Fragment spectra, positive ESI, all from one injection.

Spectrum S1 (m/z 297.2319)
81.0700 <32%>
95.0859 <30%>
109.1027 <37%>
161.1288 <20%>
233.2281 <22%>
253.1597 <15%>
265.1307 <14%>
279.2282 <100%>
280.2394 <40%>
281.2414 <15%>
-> By mass alone: 95.0859 C7H11+, 81.0700 C6H9+. RT 5.6 min.

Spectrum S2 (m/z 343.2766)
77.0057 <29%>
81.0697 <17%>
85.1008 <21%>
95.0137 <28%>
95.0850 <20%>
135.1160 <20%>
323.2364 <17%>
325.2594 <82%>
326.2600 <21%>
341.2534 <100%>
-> By mass alone: 135.1160 C10H15+, 95.0850 C7H11+, 85.1008 C6H13+, 81.0697 C6H9+. RT 5.7 min.

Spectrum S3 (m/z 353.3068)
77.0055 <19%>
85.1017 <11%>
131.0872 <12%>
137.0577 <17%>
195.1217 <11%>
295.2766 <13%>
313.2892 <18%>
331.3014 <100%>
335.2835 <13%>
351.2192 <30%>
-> By mass alone: 85.1017 C6H13+. RT 5.7 min.

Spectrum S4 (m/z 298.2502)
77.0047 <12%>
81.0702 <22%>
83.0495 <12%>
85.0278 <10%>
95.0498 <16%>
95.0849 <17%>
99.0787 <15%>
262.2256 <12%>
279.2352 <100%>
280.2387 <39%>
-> By mass alone: 95.0849 C7H11+, 95.0498 C6H7O+, 85.0278 C4H5O2+, 83.0495 C5H7O+, 81.0702 C6H9+. RT 5.8 min.

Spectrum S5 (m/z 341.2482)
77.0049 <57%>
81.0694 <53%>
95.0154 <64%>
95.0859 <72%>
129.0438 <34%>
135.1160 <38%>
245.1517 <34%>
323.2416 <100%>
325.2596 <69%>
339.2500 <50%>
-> By mass alone: 135.1160 C10H15+, 129.0438 C8H5N2+, 95.0859 C7H11+, 81.0694 C6H9+. RT 5.8 min.

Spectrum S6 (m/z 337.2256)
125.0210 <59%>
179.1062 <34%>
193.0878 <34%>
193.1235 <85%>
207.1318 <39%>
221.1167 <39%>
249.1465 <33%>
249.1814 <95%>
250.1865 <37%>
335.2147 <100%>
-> Unknown. RT 5.9 min.

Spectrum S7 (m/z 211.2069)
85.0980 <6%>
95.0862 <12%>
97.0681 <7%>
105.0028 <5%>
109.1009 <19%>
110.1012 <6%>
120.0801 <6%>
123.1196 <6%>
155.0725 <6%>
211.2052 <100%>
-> By mass alone: 109.1009 C8H13+, 95.0862 C7H11+. RT 5.9 min.

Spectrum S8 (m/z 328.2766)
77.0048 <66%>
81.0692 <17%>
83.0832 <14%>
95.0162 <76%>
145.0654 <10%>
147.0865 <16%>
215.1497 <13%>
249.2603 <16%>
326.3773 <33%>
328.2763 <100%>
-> By mass alone: 81.0692 C6H9+. RT 6.0 min.

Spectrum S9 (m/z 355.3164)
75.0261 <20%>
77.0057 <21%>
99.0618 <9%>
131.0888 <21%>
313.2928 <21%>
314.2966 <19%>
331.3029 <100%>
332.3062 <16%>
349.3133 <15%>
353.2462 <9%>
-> No confident match or formula. RT 6.0 min.

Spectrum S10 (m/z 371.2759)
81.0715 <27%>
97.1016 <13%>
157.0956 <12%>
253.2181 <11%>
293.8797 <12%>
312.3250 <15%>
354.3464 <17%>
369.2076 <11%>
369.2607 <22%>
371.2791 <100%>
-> By mass alone: 97.1016 C7H13+. RT 6.2 min.

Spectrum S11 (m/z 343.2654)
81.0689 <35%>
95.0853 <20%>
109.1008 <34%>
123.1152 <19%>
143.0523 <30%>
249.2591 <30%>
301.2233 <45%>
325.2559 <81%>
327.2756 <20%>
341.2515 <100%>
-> By mass alone: 109.1008 C8H13+, 95.0853 C7H11+, 81.0689 C6H9+. RT 6.2 min.

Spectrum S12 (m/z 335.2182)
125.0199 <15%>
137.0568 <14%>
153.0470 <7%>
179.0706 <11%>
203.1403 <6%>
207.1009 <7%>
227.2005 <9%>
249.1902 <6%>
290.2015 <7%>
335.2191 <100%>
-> Tentative composition C18H32NaO4+. This scan alone may not settle the call. RT 6.3 min.

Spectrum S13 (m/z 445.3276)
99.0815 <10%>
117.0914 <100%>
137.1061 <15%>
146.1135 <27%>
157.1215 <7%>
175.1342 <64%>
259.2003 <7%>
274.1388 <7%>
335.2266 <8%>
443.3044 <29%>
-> Likely formula C23H44N2O6 ([M+H]+, ion C23H45N2O6+). This scan alone may not settle the call. RT 6.3 min.
Candidates for C23H44N2O6 [M+H]+, with the chance of each: CCCCCCCCCCCCCCCC(O)CC(=O)NCC(=O)NC(CO)C(=O)O (in silico) 0.10; other 0.90

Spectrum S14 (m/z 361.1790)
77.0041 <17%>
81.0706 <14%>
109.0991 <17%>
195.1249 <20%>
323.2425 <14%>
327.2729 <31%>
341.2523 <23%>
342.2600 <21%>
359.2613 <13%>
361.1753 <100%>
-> By mass alone: 81.0706 C6H9+. RT 6.5 min.

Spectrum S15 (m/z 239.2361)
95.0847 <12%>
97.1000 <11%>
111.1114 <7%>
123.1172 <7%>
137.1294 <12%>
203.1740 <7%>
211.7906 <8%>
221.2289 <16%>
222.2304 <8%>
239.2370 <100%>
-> Likely formula C16H30O ([M+H]+, ion C16H31O+). RT 6.6 min.

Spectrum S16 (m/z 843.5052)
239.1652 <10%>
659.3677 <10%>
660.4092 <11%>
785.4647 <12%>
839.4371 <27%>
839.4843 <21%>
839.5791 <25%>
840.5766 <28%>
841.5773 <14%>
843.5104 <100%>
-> Unassigned. RT 6.7 min.

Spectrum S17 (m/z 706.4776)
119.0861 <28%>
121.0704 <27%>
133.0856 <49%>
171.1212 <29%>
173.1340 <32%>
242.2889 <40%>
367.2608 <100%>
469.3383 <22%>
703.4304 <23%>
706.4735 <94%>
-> By mass alone: 119.0861 C9H11+. RT 6.7 min.

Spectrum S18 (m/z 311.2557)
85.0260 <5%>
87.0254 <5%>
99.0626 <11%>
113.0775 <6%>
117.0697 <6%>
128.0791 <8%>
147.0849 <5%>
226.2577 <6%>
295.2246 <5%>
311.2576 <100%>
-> Tentative composition C19H35O3+. This scan alone may not settle the call. RT 6.9 min.

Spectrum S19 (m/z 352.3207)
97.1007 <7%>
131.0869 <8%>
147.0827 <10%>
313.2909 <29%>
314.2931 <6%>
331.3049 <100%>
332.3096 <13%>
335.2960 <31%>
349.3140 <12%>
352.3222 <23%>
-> Composition C22H42NO2+; not identified further. This scan alone may not settle the call. Some main peaks are unassigned, so the spectrum may be mixed. RT 7.0 min.

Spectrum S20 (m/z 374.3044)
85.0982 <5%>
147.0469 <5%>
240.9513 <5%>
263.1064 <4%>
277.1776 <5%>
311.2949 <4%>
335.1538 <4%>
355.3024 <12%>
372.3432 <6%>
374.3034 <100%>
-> Tentative composition C22H41NNaO2+. Another ion of the same compound would help confirm this. RT 7.0 min.

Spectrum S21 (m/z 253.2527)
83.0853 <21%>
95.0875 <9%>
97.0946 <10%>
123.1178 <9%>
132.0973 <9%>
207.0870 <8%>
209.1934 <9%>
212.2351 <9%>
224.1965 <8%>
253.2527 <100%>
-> Tentative composition C17H33O+. RT 7.0 min.

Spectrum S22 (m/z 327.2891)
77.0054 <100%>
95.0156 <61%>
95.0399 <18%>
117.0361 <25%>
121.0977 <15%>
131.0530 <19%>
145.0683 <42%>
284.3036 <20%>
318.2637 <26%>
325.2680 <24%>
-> Tentative composition C20H39O3+. This scan alone may not settle the call. RT 7.0 min.

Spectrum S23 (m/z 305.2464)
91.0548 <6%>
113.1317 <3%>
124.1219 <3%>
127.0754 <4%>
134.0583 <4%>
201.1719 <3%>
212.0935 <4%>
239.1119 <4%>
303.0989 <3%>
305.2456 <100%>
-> Composition C20H33O2+; not identified further. This scan alone may not settle the call. RT 7.1 min.

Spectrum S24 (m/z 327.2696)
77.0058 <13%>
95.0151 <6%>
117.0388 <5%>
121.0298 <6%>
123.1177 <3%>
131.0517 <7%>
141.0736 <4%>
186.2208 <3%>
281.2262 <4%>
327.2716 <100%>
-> Mass differences fit C2H6O to 281.2262. RT 7.2 min.

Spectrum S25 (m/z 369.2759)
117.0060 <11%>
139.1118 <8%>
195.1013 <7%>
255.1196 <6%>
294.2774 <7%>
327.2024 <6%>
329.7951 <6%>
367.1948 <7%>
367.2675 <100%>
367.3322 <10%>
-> By mass alone: 139.1118 C9H15O+. RT 7.2 min.

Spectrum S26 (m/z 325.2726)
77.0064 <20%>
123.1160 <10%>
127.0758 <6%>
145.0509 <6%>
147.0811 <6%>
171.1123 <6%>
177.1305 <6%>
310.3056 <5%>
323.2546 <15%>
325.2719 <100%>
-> By mass alone: 127.0758 C7H11O2+, 123.1160 C9H15+. RT 7.2 min.

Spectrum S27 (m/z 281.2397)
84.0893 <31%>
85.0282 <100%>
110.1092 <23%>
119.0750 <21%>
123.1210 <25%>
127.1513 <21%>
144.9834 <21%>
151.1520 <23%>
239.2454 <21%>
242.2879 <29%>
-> No annotation. RT 7.4 min.

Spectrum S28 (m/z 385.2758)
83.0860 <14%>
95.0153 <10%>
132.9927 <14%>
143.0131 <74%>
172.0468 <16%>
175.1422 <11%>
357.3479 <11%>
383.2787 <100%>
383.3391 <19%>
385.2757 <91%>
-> By mass alone: 83.0860 C6H11+. RT 7.4 min.

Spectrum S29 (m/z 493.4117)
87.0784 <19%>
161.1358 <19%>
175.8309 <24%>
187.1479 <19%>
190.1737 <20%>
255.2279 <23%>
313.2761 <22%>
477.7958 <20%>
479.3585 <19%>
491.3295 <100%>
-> Tentative composition C27H57O7+. This scan alone may not settle the call. Some main peaks are unassigned, so the spectrum may be mixed. RT 7.4 min.

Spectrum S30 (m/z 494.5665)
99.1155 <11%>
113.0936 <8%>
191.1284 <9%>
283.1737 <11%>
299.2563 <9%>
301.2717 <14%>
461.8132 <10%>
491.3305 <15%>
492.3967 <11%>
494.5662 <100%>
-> Tentative composition C34H72N+. This scan alone may not settle the call. RT 7.4 min.

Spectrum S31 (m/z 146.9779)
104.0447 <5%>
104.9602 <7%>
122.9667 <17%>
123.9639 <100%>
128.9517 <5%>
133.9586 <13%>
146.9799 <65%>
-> Reads as inorganic or metal-containing ion. RT 7.4 min.

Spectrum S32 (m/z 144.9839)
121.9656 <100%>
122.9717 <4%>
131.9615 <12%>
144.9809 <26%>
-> Reads as inorganic or metal-containing ion. RT 7.4 min.

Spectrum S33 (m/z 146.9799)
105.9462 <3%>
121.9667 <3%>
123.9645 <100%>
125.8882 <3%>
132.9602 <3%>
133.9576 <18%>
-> Reads as inorganic or metal-containing ion. RT 7.5 min.

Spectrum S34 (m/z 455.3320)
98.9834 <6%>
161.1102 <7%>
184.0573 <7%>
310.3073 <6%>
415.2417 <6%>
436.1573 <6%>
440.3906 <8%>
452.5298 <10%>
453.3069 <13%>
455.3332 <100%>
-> Tentative composition C24H48NaO6+. Another ion of the same compound would help confirm this. RT 7.6 min.

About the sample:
Acquired on: maXis
Study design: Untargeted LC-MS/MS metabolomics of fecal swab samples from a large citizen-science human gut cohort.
Sample: run type: blank
Project: AmericanGut3K dataset
Tags: Fecal
Repository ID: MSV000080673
